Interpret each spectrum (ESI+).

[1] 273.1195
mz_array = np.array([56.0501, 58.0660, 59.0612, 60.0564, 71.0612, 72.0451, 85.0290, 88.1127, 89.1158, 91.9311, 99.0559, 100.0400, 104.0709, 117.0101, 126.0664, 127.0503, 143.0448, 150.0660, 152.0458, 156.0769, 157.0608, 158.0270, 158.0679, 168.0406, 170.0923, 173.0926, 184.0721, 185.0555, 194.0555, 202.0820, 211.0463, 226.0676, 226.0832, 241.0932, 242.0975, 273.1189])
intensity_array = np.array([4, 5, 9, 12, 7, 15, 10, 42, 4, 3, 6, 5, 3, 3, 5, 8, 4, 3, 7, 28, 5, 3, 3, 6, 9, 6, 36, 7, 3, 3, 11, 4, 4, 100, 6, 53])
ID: Neutral losses: CH4O to 241.0932. Small ions: 127.0503 C5H7N2O2+, 99.0559 C4H7N2O+, 88.1127 C5H14N+, 72.0451 C3H6NO+, 71.0612 C3H7N2+, 59.0612 C2H7N2+. No formula scored well. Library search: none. RT = 1.7 min

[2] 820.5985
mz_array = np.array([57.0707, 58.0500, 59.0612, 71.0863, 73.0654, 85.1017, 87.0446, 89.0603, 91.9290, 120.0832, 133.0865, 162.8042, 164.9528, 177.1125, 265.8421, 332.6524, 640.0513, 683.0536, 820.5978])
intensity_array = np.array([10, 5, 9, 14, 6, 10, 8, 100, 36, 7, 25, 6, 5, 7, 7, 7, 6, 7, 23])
ann = ["C4H9+", "", "", "C5H11+", "C4H9O+", "C6H13+", "C4H7O2+", "C4H9O2+", "", "", "C6H13O3+", "", "", "C8H17O4+", "", "", "", "", "C40H86NO15+ precursor"]
ID: Likely formula C40H82O15 ([M+NH4]+, ion C40H86NO15+). Confidence 0.81. RT = 3.5 min.
Chance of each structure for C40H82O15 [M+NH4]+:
  CCCCCCCCCCCCOCCOCCOCCOCCOCCOCCOCCOCCOCCOCCOCCOCCOCCOCCO (30%)
  something else (70%)

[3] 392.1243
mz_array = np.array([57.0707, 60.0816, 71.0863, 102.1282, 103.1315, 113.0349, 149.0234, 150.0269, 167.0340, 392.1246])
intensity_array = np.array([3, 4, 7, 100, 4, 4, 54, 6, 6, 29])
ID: Candidate ion formulas, none certain: C21H18N3O5+, score 0.66. Assuming C21H18N3O5+: peaks explained: 167.0340 C8H7O4+, 149.0234 C8H5O3+. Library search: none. RT = 1.6 min

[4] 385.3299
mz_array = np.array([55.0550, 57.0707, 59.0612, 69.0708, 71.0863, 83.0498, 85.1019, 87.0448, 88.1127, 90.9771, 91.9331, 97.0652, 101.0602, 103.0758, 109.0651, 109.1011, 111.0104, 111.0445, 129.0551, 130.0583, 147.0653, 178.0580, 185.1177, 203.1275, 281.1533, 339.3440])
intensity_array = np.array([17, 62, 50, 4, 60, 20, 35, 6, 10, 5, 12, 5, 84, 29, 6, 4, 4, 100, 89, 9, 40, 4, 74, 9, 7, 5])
ann = ["C4H7+", "C4H9+", "", "C5H9+", "C5H11+", "C5H7O+", "C6H13+", "C4H7O2+", "", "", "", "C6H9O+", "C5H9O2+", "C5H11O2+", "C7H9O+", "C8H13+", "", "C6H7O2+", "C6H9O3+", "", "C6H11O4+", "", "C10H17O3+", "C10H19O4+ loss of C13H26", "", ""]
ID: Likely formula C23H44O4 ([M+H]+, ion C23H45O4+). Class: Fatty Acyls. Confidence 0.77. RT = 4.5 min.
Chance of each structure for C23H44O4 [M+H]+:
  CCCCCCCCCCCCCOC(=O)CCCCC(=O)OCC(C)C (in silico) (8%)
  CCCCCCCCCCCCCOC(=O)CCCCC(=O)OCCCC (in silico) (3%)
  something else (89%)

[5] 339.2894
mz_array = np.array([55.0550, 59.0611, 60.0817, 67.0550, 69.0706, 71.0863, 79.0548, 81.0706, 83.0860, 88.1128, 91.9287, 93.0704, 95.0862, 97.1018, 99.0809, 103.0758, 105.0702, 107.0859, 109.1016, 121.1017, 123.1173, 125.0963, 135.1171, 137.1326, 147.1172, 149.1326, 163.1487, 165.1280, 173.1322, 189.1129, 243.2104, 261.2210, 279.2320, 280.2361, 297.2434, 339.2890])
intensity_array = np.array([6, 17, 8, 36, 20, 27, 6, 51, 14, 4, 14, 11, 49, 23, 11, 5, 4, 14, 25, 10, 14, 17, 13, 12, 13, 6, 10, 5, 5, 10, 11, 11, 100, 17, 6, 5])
ann = ["C4H7+", "", "", "C5H7+", "C5H9+", "C5H11+", "C6H7+", "C6H9+", "C6H11+", "", "", "C7H9+", "C7H11+", "C7H13+", "C6H11O+", "C5H11O2+", "C8H9+", "C8H11+", "C8H13+", "C9H13+", "C9H15+", "C8H13O+", "C10H15+", "C10H17+", "C11H15+ loss of C10H24O3", "C11H17+ loss of C10H22O3", "C12H19+ loss of C9H20O3", "C11H17O+ loss of C10H22O2", "C13H17+ loss of C8H22O3", "", "C18H27+ loss of C3H12O3", "C18H29O+ loss of C3H10O2", "C18H31O2+ loss of C3H8O", "", "C18H33O3+ loss of C3H6", "C21H39O3+ precursor"]
ID: Tentatively the lipid FA 18:2;O ester of isopropanol (C21H38O3, [M+H]+). Confidence 0.59. RT = 4.5 min

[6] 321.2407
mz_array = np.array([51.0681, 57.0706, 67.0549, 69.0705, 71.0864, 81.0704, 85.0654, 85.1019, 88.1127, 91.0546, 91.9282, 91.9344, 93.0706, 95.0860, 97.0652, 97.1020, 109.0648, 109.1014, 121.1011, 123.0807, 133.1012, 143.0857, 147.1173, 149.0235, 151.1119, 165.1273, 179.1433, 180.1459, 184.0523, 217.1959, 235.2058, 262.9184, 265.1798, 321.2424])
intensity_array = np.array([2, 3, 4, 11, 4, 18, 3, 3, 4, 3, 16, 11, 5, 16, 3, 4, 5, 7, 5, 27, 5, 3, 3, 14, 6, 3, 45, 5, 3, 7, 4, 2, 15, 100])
ann = ["", "C4H9+", "C5H7+", "C5H9+", "C5H11+", "C6H9+", "C5H9O+", "C6H13+", "", "C7H7+", "", "", "C7H9+", "C7H11+", "C6H9O+", "C7H13+", "C7H9O+", "C8H13+", "C9H13+", "C8H11O+ loss of C12H22O2", "C10H13+ loss of C10H20O3", "C11H11+ loss of C9H22O3", "C11H15+ loss of C9H18O3", "", "C10H15O+ loss of C10H18O2", "C11H17O+ loss of C9H16O2", "C12H19O+ loss of C8H14O2", "", "", "C16H25+ loss of C4H8O3", "C16H27O+ loss of C4H6O2", "", "C16H25O3+ loss of C4H8", "C20H33O3+ precursor"]
ID: Tentative composition C20H33O3+. Confidence 0.84. RT = 4.2 min

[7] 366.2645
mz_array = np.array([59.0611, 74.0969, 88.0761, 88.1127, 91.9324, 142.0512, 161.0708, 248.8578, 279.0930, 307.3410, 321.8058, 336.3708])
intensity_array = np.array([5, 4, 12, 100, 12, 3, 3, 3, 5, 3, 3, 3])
ann = ["", "C4H12N+", "C4H10NO+", "C5H14N+", "", "", "", "", "", "", "", ""]
ID: Tentative composition C21H36NO4+. Confidence 0.85. RT = 0.9 min

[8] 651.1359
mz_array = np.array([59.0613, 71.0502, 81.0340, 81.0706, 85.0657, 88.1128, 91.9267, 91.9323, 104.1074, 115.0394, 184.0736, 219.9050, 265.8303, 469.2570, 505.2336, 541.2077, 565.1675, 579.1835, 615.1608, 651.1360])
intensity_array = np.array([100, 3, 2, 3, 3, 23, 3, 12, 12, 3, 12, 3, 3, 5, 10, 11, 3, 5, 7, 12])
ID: Small ions: 104.1074 C5H14NO+, 88.1128 C5H14N+, 59.0613 C2H7N2+. No formula scored well. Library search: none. RT = 3.0 min

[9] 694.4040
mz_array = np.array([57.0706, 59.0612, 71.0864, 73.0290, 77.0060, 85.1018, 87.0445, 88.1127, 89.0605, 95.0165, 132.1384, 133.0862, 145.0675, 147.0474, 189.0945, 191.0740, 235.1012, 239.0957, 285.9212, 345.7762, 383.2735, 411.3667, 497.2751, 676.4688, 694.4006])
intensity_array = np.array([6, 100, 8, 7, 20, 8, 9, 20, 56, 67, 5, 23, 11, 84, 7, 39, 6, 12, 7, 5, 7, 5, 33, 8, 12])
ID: Small ions: 132.1384 C7H18NO+, 89.0605 C4H9O2+, 88.1127 C5H14N+, 87.0445 C4H7O2+, 85.1018 C6H13+, 73.0290 C3H5O2+, 71.0864 C5H11+, 59.0612 C2H7N2+, 57.0706 C4H9+. No formula scored well. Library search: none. RT = 3.5 min

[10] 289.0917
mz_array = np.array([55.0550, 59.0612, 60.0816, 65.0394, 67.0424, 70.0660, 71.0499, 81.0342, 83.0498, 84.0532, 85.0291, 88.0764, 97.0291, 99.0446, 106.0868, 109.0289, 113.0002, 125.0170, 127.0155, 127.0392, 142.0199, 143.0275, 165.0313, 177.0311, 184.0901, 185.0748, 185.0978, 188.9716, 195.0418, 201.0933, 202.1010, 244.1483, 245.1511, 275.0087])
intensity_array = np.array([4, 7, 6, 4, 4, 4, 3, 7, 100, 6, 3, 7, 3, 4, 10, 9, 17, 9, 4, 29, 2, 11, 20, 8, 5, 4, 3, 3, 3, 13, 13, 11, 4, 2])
ann = ["C4H7+", "", "", "", "", "", "", "C5H5O+", "C5H7O+", "", "", "", "", "C5H7O2+ loss of C7H10O6", "", "C6H5O2+ loss of C6H12O6", "", "", "", "C6H7O3+ loss of C6H10O5", "", "", "", "", "", "", "", "", "", "", "", "", "", ""]
ID: Tentative composition C12H17O8+. Confidence 0.78. RT = 1.6 min

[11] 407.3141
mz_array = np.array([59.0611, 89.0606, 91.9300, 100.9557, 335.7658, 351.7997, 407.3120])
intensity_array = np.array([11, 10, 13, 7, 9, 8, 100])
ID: Tentative composition C23H44NaO4+. Another ion of the same compound would help confirm this. RT = 0.9 min

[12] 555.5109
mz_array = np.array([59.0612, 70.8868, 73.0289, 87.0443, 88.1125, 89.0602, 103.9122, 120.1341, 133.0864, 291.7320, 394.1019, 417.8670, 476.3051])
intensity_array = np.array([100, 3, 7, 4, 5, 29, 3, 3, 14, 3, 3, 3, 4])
ann = ["C2H7N2+", "", "C3H5O2+", "C4H7O2+", "C5H14N+", "", "", "", "", "", "", "", ""]
ID: Tentative composition C33H67N2O4+. Another ion of the same compound would help confirm this. Confidence 0.51. RT = 1.5 min

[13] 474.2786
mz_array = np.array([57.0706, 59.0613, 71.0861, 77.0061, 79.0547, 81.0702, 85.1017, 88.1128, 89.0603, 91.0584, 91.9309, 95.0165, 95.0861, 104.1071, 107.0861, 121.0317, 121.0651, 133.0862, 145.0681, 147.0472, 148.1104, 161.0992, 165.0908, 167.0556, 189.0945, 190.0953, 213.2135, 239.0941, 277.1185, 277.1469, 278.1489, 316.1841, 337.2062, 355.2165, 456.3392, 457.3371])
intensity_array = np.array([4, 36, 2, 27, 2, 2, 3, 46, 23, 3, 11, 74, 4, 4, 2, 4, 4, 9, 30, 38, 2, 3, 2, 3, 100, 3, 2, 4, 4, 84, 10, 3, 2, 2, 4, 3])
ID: Small ions: 89.0603 C4H9O2+, 88.1128 C5H14N+, 59.0613 C2H7N2+. Candidate ion formulas, none certain: C26H40N3O3S+, score 0.10. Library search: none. RT = 3.9 min

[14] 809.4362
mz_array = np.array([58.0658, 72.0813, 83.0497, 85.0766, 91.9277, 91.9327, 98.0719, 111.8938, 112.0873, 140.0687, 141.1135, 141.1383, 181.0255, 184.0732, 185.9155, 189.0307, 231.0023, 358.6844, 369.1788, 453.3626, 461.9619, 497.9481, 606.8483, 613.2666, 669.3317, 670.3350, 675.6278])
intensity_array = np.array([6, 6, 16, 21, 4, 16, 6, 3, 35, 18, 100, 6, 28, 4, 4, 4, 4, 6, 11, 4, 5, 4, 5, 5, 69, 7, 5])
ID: Small ions: 141.1383 C8H17N2+, 85.0766 C4H9N2+, 72.0813 C4H10N+, 58.0658 C3H8N+. No formula scored well. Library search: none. RT = 4.4 min

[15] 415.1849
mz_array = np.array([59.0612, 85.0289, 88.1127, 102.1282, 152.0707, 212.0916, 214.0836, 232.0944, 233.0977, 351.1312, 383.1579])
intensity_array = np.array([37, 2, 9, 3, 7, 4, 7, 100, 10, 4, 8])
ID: Small ions: 88.1127 C5H14N+, 59.0612 C2H7N2+. No formula scored well. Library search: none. RT = 1.9 min

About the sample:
Species: Homo sapiens
Acquired on: Q-Exactive
Preparation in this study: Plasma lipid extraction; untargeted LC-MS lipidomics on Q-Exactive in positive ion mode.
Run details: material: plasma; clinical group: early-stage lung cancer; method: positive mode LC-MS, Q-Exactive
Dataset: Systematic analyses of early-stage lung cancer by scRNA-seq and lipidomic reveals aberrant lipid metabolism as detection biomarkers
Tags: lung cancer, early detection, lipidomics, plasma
